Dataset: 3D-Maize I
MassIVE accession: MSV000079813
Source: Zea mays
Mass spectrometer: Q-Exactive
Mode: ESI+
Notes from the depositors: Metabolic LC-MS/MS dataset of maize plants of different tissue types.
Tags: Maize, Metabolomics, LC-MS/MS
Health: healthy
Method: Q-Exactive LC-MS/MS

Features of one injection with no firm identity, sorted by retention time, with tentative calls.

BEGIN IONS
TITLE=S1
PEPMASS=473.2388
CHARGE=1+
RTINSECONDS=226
81.0341 29 C5H5O+
81.0713 6
85.0290 21 C4H5O2+
87.0091 9
95.0870 8
99.0445 18 C5H7O2+
109.0287 46 C6H5O2+
109.1028 11
123.1170 17 C9H15+
127.0392 100 C6H7O3+
128.0442 9
179.1821 9
231.0499 19 C7H9N3O6+•
END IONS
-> Ion formula probably C24H33N4O6+. The call may need more than this one scan.

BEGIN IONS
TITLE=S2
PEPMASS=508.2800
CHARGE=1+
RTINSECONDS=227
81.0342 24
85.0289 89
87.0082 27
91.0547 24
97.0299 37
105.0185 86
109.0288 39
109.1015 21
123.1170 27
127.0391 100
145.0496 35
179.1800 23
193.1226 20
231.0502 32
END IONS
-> By mass alone: 123.1170 C9H15+, 109.1015 C8H13+, 109.0288 C6H5O2+, 105.0185 C3H5O4+, 91.0547 C7H7+, 87.0082 C3H3O3+, 85.0289 C4H5O2+, 81.0342 C5H5O+.

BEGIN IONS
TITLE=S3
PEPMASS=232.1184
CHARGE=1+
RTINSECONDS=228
86.0614 5
87.0446 100 C4H7O2+
88.0479 6
91.0551 5 C7H7+
105.0714 4
130.0881 5
158.0813 7 C7H12NO3+ (C3H6O2 lost)
172.0967 53 C8H14NO3+ (C2H4O2 lost)
173.1023 6
END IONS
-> [M+H]+ of C10H17NO5; best candidate, uncertain: 2-[acetyl(2-acetyloxyethyl)amino]ethyl acetate, CC(=O)OCCN(CCOC(C)=O)C(C)=O. Likely class: Carboxylic acids and derivatives.
Ranked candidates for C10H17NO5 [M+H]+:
  0.52 2-[acetyl(2-acetyloxyethyl)amino]ethyl acetate, CC(=O)OCCN(CCOC(C)=O)C(C)=O
  0.48 something else

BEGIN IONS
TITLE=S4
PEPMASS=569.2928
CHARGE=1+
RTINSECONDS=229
81.0710 1 C6H9+
85.0290 21 C4H5O2+
96.9201 1
129.0565 5
266.2013 1
283.0639 5 C7H16NaO10+
299.0603 3 C7H16NaO11+
300.0609 2
313.0725 2
323.0575 1
457.2142 5
471.2207 10 C21H36NaO10+ (C6H10O lost)
472.2318 2
569.2928 100 precursor
END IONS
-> Likely formula C27H46O11 ([M+Na]+, ion C27H46NaO11+). Another ion of the same compound would help confirm this.

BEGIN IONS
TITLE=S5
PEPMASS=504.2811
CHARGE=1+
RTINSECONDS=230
81.0713 44
85.0290 84 C4H5O2+
95.0860 46 C7H11+
97.0288 46 C5H5O2+
105.0187 96 C3H5O4+
107.0860 48 C8H11+
109.1028 45
121.1013 72 C9H13+
127.0391 88 C6H7O3+
135.1187 100
145.0515 49
147.1171 39 C11H15+
203.1795 46 C15H23+
281.1755 41 C16H25O4+
END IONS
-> Likely formula C24H38O10 ([M+NH4]+, ion C24H42NO10+).

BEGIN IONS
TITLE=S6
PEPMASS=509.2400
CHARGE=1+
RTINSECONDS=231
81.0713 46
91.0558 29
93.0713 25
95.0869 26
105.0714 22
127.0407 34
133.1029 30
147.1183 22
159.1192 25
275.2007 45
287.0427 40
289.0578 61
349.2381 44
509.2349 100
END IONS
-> Not annotated.

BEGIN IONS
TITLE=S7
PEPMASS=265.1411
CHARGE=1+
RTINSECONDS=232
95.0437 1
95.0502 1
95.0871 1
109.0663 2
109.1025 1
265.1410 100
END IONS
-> Ion formula C13H22NaO4+; adduct and structure open. Another ion of the same compound would help confirm this.

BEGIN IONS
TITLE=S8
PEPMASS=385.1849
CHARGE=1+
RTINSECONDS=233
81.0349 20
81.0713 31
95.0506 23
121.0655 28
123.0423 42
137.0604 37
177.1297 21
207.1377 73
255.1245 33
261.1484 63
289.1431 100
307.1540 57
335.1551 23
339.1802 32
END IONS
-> Losses from the precursor: CH2O2 to 339.1802. By mass alone: 137.0604 C8H9O2+, 121.0655 C8H9O+.

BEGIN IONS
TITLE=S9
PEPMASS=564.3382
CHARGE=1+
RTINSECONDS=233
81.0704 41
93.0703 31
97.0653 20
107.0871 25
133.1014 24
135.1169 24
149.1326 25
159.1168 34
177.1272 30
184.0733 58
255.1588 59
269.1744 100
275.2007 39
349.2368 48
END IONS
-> By mass alone: 159.1168 C12H15+, 149.1326 C11H17+, 135.1169 C10H15+, 133.1014 C10H13+, 97.0653 C6H9O+, 93.0703 C7H9+, 81.0704 C6H9+.

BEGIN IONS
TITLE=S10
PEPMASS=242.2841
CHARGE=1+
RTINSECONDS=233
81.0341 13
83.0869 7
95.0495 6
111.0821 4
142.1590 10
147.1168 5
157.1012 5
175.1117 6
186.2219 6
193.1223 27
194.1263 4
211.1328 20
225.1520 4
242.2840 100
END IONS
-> Ion formula C16H36N+; adduct and structure open.

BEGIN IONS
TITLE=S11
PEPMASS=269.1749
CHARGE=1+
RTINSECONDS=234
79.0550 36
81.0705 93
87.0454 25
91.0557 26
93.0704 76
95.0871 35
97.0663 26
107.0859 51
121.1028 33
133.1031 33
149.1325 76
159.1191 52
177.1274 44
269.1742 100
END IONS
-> Candidate ion formulas, none certain: C15H25O4+ (43% of fragment height). If right, neutral C15H24O4, [M+H]+. Assuming C15H25O4+: fragments: 177.1274 C12H17O+, 149.1325 C11H17+, 107.0859 C8H11+, 93.0704 C7H9+, 81.0705 C6H9+, 79.0550 C6H7+.

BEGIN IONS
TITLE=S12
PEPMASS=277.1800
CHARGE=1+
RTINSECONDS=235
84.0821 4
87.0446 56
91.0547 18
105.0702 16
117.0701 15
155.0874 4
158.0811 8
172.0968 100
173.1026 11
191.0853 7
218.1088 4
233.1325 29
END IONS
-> Ion formula probably C17H25O3+. The call may need more than this one scan. Much of the strong signal is not assigned to this ion.

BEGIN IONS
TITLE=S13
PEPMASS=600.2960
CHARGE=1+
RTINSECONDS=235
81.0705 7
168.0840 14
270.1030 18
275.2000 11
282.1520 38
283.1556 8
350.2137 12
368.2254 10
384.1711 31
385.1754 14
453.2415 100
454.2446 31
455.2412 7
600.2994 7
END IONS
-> By mass alone: 81.0705 C6H9+.

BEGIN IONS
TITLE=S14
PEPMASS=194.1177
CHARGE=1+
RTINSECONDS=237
81.0714 4
89.0610 4
107.0505 4
109.9602 7
113.9640 7
131.9758 4
135.0441 54 C8H7O2+ (C3H9N lost)
136.0491 4
149.9635 3
150.0550 6 C8H8NO2+ (C3H8 lost)
164.0727 4
177.0571 5
178.0497 8
194.1176 100 precursor
END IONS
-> Likely formula C11H15NO2 ([M+H]+, ion C11H16NO2+).

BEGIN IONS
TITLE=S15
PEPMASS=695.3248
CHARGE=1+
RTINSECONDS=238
81.0346 2 C5H5O+
81.0709 2 C6H9+
85.0295 2 C4H5O2+
97.0293 3 C5H5O2+
127.0405 4
145.1031 2
163.1133 2
193.1239 2 C12H17O2+
243.0865 2 C11H15O6+
467.1883 15 C21H32NaO10+
468.2012 5 C23H32O10+•
469.2040 18 C21H34NaO10+
470.2162 4 C23H34O10+•
695.3243 100 precursor
END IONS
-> Ion formula probably C33H52NaO14+.
